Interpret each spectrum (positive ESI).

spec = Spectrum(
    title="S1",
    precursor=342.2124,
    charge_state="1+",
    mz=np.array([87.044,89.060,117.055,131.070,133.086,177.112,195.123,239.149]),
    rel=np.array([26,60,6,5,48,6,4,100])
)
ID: C14H32NO8+; most likely C14H28O8 as [M+NH4]+. No structure assigned. Eluted at 207 s.
Assigned peaks: m/z 239.149 C10H23O6+ | m/z 195.123 C8H19O5+ | m/z 177.112 C8H17O4+ | m/z 133.086 C6H13O3+ | m/z 131.070 C6H11O3+ | m/z 117.055 C5H9O3+ | m/z 89.060 C4H9O2+ | m/z 87.044 C4H7O2+
Ranked candidates for C14H28O8 [M+NH4]+: COC(=O)CCOCCOCCOCCOCCOCCO 0.05 | CC(C)(OCCOCCOCCOCCOCCO)C(=O)O (in silico) 0.04 | formylmethyl hexaethylene glycol, O=CCOCCOCCOCCOCCOCCOCCO 0.03 | other 0.88

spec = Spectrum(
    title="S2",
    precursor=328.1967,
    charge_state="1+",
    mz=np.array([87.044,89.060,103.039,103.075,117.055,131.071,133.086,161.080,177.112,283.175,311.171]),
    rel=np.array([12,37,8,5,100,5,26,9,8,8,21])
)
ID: [M+NH4]+ of C13H26O8, probably COC(=O)COCCOCCOCCOCCOCCO. Class: Carboxylic acids and derivatives. Eluted at 209 s.
Assigned peaks: m/z 311.171 C13H27O8+ | m/z 283.175 C12H27O7+ | m/z 177.112 C8H17O4+ from *CCOCCOCCOCCO | m/z 161.080 C7H13O4+ | m/z 133.086 C6H13O3+ from *CCOCCOCCO | m/z 131.071 C6H11O3+ | m/z 117.055 C5H9O3+ | m/z 103.075 C5H11O2+ | m/z 103.039 C4H7O3+ | m/z 89.060 C4H9O2+ from *CCOCCO | m/z 87.044 C4H7O2+
Ranked candidates for C13H26O8 [M+NH4]+: COC(=O)COCCOCCOCCOCCOCCO 0.72 | other 0.28

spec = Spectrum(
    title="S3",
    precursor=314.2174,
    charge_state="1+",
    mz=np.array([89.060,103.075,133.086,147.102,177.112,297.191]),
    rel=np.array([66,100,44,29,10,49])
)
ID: [M+NH4]+ of C13H28O7, probably hexaethylene glycol monomethyl ether, COCCOCCOCCOCCOCCOCCO. Class: Organooxygen compounds. Eluted at 210 s.
Assigned peaks: m/z 297.191 C13H29O7+ | m/z 147.102 C7H15O3+ from *CCOCCOCCOC | m/z 133.086 C6H13O3+ | m/z 103.075 C5H11O2+ from *CCOCCOC | m/z 89.060 C4H9O2+
Ranked candidates for C13H28O7 [M+NH4]+: hexaethylene glycol monomethyl ether, COCCOCCOCCOCCOCCOCCO 0.80 | other 0.20

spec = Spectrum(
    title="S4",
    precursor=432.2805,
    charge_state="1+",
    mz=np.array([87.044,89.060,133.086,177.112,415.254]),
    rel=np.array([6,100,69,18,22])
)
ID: [M+NH4]+ of C18H38O10, probably Nonaethylene glycol, OCCOCCOCCOCCOCCOCCOCCOCCOCCO. Class: Organooxygen compounds. Eluted at 212 s.
Assigned peaks: m/z 415.254 C18H39O10+ | m/z 177.112 C8H17O4+ from *CCOCCOCCOCCO | m/z 133.086 C6H13O3+ from *CCOCCOCCO | m/z 89.060 C4H9O2+ from *CCOCCO | m/z 87.044 C4H7O2+
Ranked candidates for C18H38O10 [M+NH4]+: Nonaethylene glycol, OCCOCCOCCOCCOCCOCCOCCOCCOCCO 0.88 | other 0.12

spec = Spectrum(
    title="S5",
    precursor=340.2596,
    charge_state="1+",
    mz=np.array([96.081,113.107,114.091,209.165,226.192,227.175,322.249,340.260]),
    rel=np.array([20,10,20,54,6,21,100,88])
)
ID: [M+H]+ of C18H33N3O3, probably O=C1CCCCCNC(=O)CCCCCNC(=O)CCCCCN1. Class: Lactams. Eluted at 215 s.
Assigned peaks: m/z 340.260 precursor | m/z 322.249 C18H32N3O2+ | m/z 227.175 C12H23N2O2+ | m/z 226.192 C12H24N3O+ | m/z 209.165 C12H21N2O+ | m/z 114.091 C6H12NO+ | m/z 113.107 C6H13N2+ | m/z 96.081 C6H10N+
Ranked candidates for C18H33N3O3 [M+H]+: O=C1CCCCCNC(=O)CCCCCNC(=O)CCCCCN1 0.75 | other 0.25

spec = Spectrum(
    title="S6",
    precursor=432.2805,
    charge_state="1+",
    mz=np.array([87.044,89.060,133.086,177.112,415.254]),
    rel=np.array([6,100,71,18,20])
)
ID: [M+NH4]+ of C18H38O10, probably Nonaethylene glycol, OCCOCCOCCOCCOCCOCCOCCOCCOCCO. Class: Organooxygen compounds. Eluted at 218 s.
Assigned peaks: m/z 415.254 C18H39O10+ | m/z 177.112 C8H17O4+ from *CCOCCOCCOCCO | m/z 133.086 C6H13O3+ from *CCOCCOCCO | m/z 89.060 C4H9O2+ from *CCOCCO | m/z 87.044 C4H7O2+
Ranked candidates for C18H38O10 [M+NH4]+: Nonaethylene glycol, OCCOCCOCCOCCOCCOCCOCCOCCOCCO 0.88 | other 0.12

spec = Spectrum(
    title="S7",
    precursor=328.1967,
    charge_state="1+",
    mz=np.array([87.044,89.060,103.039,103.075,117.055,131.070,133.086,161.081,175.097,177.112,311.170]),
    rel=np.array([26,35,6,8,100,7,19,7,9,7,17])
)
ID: [M+NH4]+ of C13H26O8, probably COC(=O)COCCOCCOCCOCCOCCO. Eluted at 220 s.
Assigned peaks: m/z 311.170 C13H27O8+ | m/z 177.112 C8H17O4+ from *CCOCCOCCOCCO | m/z 175.097 C8H15O4+ | m/z 161.081 C7H13O4+ | m/z 133.086 C6H13O3+ from *CCOCCOCCO | m/z 131.070 C6H11O3+ | m/z 117.055 C5H9O3+ | m/z 103.075 C5H11O2+ | m/z 103.039 C4H7O3+ | m/z 89.060 C4H9O2+ from *CCOCCO | m/z 87.044 C4H7O2+
Ranked candidates for C13H26O8 [M+NH4]+: COC(=O)COCCOCCOCCOCCOCCO 0.72 | other 0.28

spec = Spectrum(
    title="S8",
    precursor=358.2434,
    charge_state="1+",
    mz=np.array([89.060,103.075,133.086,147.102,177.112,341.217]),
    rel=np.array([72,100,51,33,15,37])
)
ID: [M+NH4]+ of C15H32O8, probably COCCOCCOCCOCCOCCOCCOCCO. Eluted at 223 s.
Assigned peaks: m/z 341.217 C15H33O8+ | m/z 177.112 C8H17O4+ | m/z 147.102 C7H15O3+ from *CCOCCOCCOC | m/z 133.086 C6H13O3+ | m/z 103.075 C5H11O2+ from *CCOCCOC | m/z 89.060 C4H9O2+
Ranked candidates for C15H32O8 [M+NH4]+: COCCOCCOCCOCCOCCOCCOCCO 0.76 | other 0.24

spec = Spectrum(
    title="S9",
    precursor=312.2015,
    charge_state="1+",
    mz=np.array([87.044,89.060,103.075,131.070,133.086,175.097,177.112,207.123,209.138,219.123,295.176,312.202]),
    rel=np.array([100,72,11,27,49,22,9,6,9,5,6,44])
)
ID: C13H30NO7+; most likely C13H26O7 as [M+NH4]+. No structure assigned. Eluted at 223 s.
Assigned peaks: m/z 312.202 precursor | m/z 295.176 C13H27O7+ | m/z 219.123 C10H19O5+ | m/z 209.138 C9H21O5+ | m/z 207.123 C9H19O5+ | m/z 177.112 C8H17O4+ | m/z 133.086 C6H13O3+ | m/z 131.070 C6H11O3+ | m/z 103.075 C5H11O2+ | m/z 89.060 C4H9O2+ | m/z 87.044 C4H7O2+
Ranked candidates for C13H26O7 [M+NH4]+: COCCOCCOCCOCCOCCC(=O)OC 0.29 | OCCOCCOCCOCCOCCOCC1CO1 0.04 | COCCOCCOCCOCCOCCOCC=O 0.04 | other 0.63

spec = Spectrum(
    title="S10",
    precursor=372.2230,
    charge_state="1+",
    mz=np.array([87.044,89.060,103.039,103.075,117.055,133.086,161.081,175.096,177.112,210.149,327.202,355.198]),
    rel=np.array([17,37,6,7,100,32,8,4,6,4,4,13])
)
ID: [M+NH4]+ of C15H30O9, probably COC(=O)COCCOCCOCCOCCOCCOCCO. Class: Carboxylic acids and derivatives. Eluted at 230 s.
Assigned peaks: m/z 355.198 C15H31O9+ | m/z 327.202 C14H31O8+ | m/z 210.149 C12H20NO2+ | m/z 177.112 C8H17O4+ from *CCOCCOCCOCCO | m/z 175.096 C8H15O4+ | m/z 161.081 C7H13O4+ | m/z 133.086 C6H13O3+ from *CCOCCOCCO | m/z 117.055 C5H9O3+ | m/z 103.075 C5H11O2+ | m/z 103.039 C4H7O3+ | m/z 89.060 C4H9O2+ from *CCOCCO | m/z 87.044 C4H7O2+
Ranked candidates for C15H30O9 [M+NH4]+: COC(=O)COCCOCCOCCOCCOCCOCCO 0.73 | O=C(O)CCOCCOCCOCCOCCOCCOCCO 0.05 | other 0.22

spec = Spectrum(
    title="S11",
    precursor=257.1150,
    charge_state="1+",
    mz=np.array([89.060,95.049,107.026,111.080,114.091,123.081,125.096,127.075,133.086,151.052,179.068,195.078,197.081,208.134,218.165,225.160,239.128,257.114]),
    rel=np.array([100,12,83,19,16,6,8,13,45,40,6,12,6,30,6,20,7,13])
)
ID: [M+H]+ of C10H21ClO5; best candidate, uncertain: 2-[2-[2-[2-(2-chloroethoxy)ethoxy]ethoxy]ethoxy]ethanol, OCCOCCOCCOCCOCCCl. Class: Organooxygen compounds. Eluted at 236 s.
Assigned peaks: m/z 257.114 precursor | m/z 195.078 C8H16ClO3+ | m/z 151.052 C6H12ClO2+ | m/z 133.086 C6H13O3+ | m/z 127.075 C7H11O2+ | m/z 125.096 C8H13O+ | m/z 123.081 C8H11O+ | m/z 111.080 C7H11O+ | m/z 107.026 C4H8ClO+ | m/z 95.049 C6H7O+ | m/z 89.060 C4H9O2+
Ranked candidates for C10H21ClO5 [M+H]+: 2-[2-[2-[2-(2-chloroethoxy)ethoxy]ethoxy]ethoxy]ethanol, OCCOCCOCCOCCOCCCl 0.62 | other 0.38

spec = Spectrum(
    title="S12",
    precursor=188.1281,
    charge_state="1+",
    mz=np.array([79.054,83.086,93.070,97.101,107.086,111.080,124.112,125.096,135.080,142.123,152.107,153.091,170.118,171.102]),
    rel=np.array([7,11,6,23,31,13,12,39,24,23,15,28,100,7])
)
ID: [M+H]+ of C9H17NO3; best candidate, uncertain: 9-amino-9-oxononanoic acid, NC(=O)CCCCCCCC(=O)O. Class: Fatty Acyls. Eluted at 239 s.
Assigned peaks: m/z 171.102 C9H15O3+ | m/z 170.118 C9H16NO2+ | m/z 153.091 C9H13O2+ | m/z 152.107 C9H14NO+ | m/z 142.123 C8H16NO+ | m/z 135.080 C9H11O+ | m/z 125.096 C8H13O+ | m/z 124.112 C8H14N+ | m/z 111.080 C7H11O+ | m/z 107.086 C8H11+ | m/z 97.101 C7H13+ | m/z 93.070 C7H9+ | m/z 83.086 C6H11+ | m/z 79.054 C6H7+
Ranked candidates for C9H17NO3 [M+H]+: 9-amino-9-oxononanoic acid, NC(=O)CCCCCCCC(=O)O 0.53 | 8-amino-7-oxononanoic acid, CC(N)C(=O)CCCCCC(=O)O 0.07 | 8-amino-2-methyl-8-oxooctanoic acid, CC(CCCCCC(N)=O)C(=O)O 0.05 | other 0.35

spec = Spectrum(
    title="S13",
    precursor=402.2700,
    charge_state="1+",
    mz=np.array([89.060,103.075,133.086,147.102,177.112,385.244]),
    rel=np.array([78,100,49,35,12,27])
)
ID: [M+NH4]+ of C17H36O9, probably COCCOCCOCCOCCOCCOCCOCCOCCO. Class: Organooxygen compounds. Eluted at 241 s.
Assigned peaks: m/z 385.244 C17H37O9+ | m/z 177.112 C8H17O4+ | m/z 147.102 C7H15O3+ from *CCOCCOCCOC | m/z 133.086 C6H13O3+ | m/z 103.075 C5H11O2+ from *CCOCCOC | m/z 89.060 C4H9O2+
Ranked candidates for C17H36O9 [M+NH4]+: COCCOCCOCCOCCOCCOCCOCCOCCO 0.77 | other 0.23

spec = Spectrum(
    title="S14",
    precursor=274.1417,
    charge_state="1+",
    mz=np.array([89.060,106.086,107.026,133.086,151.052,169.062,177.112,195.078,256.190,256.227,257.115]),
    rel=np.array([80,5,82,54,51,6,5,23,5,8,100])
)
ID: [M+NH4]+ of C10H21ClO5, probably 2-[2-[2-[2-(2-chloroethoxy)ethoxy]ethoxy]ethoxy]ethanol, OCCOCCOCCOCCOCCCl. Class: Organooxygen compounds. Eluted at 241 s.
Assigned peaks: m/z 257.115 C10H22ClO5+ | m/z 195.078 C8H16ClO3+ from *CCOCCOCCOCCCl | m/z 177.112 C8H17O4+ from *CCOCCOCCOCCO | m/z 169.062 C6H14ClO3+ from *OCCOCCOCCCl | m/z 133.086 C6H13O3+ from *CCOCCOCCO | m/z 107.026 C4H8ClO+ from *CCOCCCl | m/z 89.060 C4H9O2+ from *CCOCCO
Ranked candidates for C10H21ClO5 [M+NH4]+: 2-[2-[2-[2-(2-chloroethoxy)ethoxy]ethoxy]ethoxy]ethanol, OCCOCCOCCOCCOCCCl 0.72 | other 0.28

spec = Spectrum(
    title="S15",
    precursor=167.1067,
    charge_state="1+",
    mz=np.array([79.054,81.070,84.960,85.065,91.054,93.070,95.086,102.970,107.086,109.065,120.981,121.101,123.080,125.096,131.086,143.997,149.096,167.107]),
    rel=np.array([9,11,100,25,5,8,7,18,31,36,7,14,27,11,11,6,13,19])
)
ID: C10H15O2+; most likely C10H14O2 as [M+H]+. No structure assigned. Eluted at 243 s.
Assigned peaks: m/z 167.107 precursor | m/z 149.096 C10H13O+ | m/z 131.086 C10H11+ | m/z 125.096 C8H13O+ | m/z 123.080 C8H11O+ | m/z 121.101 C9H13+ | m/z 109.065 C7H9O+ | m/z 107.086 C8H11+ | m/z 95.086 C7H11+ | m/z 93.070 C7H9+ | m/z 91.054 C7H7+ | m/z 85.065 C5H9O+ | m/z 81.070 C6H9+ | m/z 79.054 C6H7+

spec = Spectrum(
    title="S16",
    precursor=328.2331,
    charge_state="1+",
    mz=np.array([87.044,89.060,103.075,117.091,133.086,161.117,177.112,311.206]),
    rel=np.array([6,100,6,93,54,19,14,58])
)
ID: [M+NH4]+ of C14H30O7, probably CCOCCOCCOCCOCCOCCOCCO. Eluted at 244 s.
Assigned peaks: m/z 311.206 C14H31O7+ | m/z 177.112 C8H17O4+ | m/z 161.117 C8H17O3+ from *CCOCCOCCOCC | m/z 133.086 C6H13O3+ | m/z 117.091 C6H13O2+ from *CCOCCOCC | m/z 103.075 C5H11O2+ from *COCCOCC | m/z 89.060 C4H9O2+ | m/z 87.044 C4H7O2+
Ranked candidates for C14H30O7 [M+NH4]+: CCOCCOCCOCCOCCOCCOCCO 0.73 | other 0.27

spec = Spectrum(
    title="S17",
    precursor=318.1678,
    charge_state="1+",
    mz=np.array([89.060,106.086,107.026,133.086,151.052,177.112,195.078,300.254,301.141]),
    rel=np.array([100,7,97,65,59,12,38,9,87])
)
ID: [M+NH4]+ of C12H25ClO6; best candidate, uncertain: OCCOCCOCCOCCOCCOCCCl. Eluted at 258 s.
Assigned peaks: m/z 301.141 C12H26ClO6+ | m/z 151.052 C6H12ClO2+ | m/z 133.086 C6H13O3+ | m/z 107.026 C4H8ClO+ | m/z 89.060 C4H9O2+
Ranked candidates for C12H25ClO6 [M+NH4]+: OCCOCCOCCOCCOCCOCCCl 0.54 | other 0.46

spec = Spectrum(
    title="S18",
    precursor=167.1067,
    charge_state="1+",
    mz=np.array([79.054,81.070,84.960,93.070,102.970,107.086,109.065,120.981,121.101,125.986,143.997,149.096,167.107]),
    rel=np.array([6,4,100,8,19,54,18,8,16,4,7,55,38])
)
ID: Ion formula C10H15O2+; adduct and structure open. Eluted at 262 s.
Assigned peaks: m/z 167.107 precursor | m/z 149.096 C10H13O+ | m/z 121.101 C9H13+ | m/z 109.065 C7H9O+ | m/z 107.086 C8H11+ | m/z 93.070 C7H9+ | m/z 81.070 C6H9+ | m/z 79.054 C6H7+

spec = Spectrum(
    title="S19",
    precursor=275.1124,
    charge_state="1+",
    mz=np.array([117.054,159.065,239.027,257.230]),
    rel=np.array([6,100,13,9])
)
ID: Ranked ion formulas (unconfirmed): C12H19O7+, score 0.64. The first would be C12H18O7 as [M+H]+. Under C12H19O7+: fragment formulas: 159.065 C7H11O4+, 117.054 C5H9O3+. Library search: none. Eluted at 264 s.

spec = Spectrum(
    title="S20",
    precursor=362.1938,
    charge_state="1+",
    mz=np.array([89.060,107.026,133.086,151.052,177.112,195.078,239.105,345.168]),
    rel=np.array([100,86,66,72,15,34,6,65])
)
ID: [M+NH4]+ of C14H29ClO7; best candidate, uncertain: OCCOCCOCCOCCOCCOCCOCCCl. Class: Organooxygen compounds. Eluted at 283 s.
Assigned peaks: m/z 345.168 C14H30ClO7+ | m/z 195.078 C8H16ClO3+ | m/z 177.112 C8H17O4+ | m/z 151.052 C6H12ClO2+ | m/z 133.086 C6H13O3+ | m/z 107.026 C4H8ClO+ | m/z 89.060 C4H9O2+
Ranked candidates for C14H29ClO7 [M+NH4]+: OCCOCCOCCOCCOCCOCCOCCCl 0.63 | other 0.37

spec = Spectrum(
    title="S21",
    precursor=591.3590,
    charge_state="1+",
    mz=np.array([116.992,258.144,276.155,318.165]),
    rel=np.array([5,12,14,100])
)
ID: Ranked ion formulas (unconfirmed): C29H56N2O6PS+, score 0.08. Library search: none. Eluted at 291 s.

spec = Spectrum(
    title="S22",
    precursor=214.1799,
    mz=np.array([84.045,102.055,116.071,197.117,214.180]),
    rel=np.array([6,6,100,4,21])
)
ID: [M+H]+ of C12H23NO2; best candidate, uncertain: 1-heptan-2-ylpyrrolidine-2-carboxylic acid, CCCCCC(C)N1CCCC1C(=O)O. Eluted at 291 s.
Assigned peaks: m/z 214.180 precursor | m/z 116.071 C5H10NO2+ | m/z 102.055 C4H8NO2+ | m/z 84.045 C4H6NO+
Ranked candidates for C12H23NO2 [M+H]+: 1-heptan-2-ylpyrrolidine-2-carboxylic acid, CCCCCC(C)N1CCCC1C(=O)O 0.57 | other 0.43

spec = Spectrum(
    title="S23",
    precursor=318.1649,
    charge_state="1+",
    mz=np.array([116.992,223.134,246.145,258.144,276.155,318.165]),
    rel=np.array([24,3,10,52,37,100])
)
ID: Losses from the precursor: C2H2O to 276.155, C2H4O2 to 258.144. Ranked ion formulas (unconfirmed): C15H29NO2PS+, score 0.24. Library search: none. Eluted at 295 s.

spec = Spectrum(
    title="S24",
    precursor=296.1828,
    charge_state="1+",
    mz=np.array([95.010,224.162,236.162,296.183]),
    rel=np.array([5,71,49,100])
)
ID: C14H27NNaO4+; most likely C14H27NO4 as [M+Na]+. No structure assigned. Class: Carboxylic acids and derivatives. Another ion of the same compound would help confirm this. Eluted at 295 s.
Assigned peaks: m/z 296.183 precursor | m/z 236.162 C12H23NNaO2+ | m/z 224.162 C11H23NNaO2+ | m/z 95.010 C3H4NaO2+

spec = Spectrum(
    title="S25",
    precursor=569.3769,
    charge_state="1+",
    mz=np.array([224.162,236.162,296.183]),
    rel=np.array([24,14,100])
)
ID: C28H54N2NaO8+; most likely C14H27NO4 as [2M+Na]+. No structure assigned. Another ion of the same compound would help confirm this. Eluted at 296 s.
Assigned peaks: m/z 296.183 C14H27NNaO4+ | m/z 236.162 C12H23NNaO2+ | m/z 224.162 C11H23NNaO2+

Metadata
Source given for the study: Ocean Environmental Samples
MS platform: Q Exactive
Method: Q Exactive LC-MS
Project: 220420 PlumesBlooms EnvMetabOrbi
Accession: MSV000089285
